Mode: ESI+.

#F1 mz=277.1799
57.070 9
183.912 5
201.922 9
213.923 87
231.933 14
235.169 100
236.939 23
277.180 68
Tentative composition C17H25O3+. A better scan would help confirm this. Eluted at 350 s.

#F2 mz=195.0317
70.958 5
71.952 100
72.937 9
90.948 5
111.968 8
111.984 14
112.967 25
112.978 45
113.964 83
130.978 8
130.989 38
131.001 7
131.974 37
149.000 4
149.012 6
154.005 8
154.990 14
Reads as inorganic or metal-containing ion. (p = 0.80). Eluted at 347 s.

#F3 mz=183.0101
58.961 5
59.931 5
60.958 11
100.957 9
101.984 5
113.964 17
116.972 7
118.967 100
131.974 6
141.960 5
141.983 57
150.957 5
Reads as inorganic or metal-containing ion. (p = 0.80). Eluted at 347 s.

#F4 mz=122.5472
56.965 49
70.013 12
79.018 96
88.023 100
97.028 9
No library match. No formula scored well. Eluted at 344 s.

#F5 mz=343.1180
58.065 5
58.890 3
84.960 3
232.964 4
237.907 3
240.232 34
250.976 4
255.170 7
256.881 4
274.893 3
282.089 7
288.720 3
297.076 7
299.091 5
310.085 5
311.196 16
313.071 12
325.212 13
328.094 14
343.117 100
C19H19O6+; most likely C19H18O6 as [M+H]+. No structure assigned. Eluted at 345 s.

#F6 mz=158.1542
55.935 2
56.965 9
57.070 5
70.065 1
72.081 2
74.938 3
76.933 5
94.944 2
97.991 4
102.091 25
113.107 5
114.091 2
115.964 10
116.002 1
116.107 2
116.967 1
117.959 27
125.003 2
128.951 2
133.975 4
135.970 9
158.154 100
The ion is C9H20NO+. A better scan would help confirm this. Eluted at 346 s.

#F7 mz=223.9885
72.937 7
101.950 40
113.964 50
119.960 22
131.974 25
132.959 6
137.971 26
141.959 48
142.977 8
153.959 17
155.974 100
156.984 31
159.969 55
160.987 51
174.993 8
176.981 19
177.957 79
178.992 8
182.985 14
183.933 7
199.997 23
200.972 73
Reads as inorganic or metal-containing ion. (p = 0.80). Eluted at 342 s.

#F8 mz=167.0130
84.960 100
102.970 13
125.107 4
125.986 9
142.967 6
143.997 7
Reads as inorganic or metal-containing ion. (p = 0.80). Eluted at 343 s.

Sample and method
Instrument: Q Exactive
Run type: blank
Method: LC-MS/MS, Q Exactive, DDA
Project: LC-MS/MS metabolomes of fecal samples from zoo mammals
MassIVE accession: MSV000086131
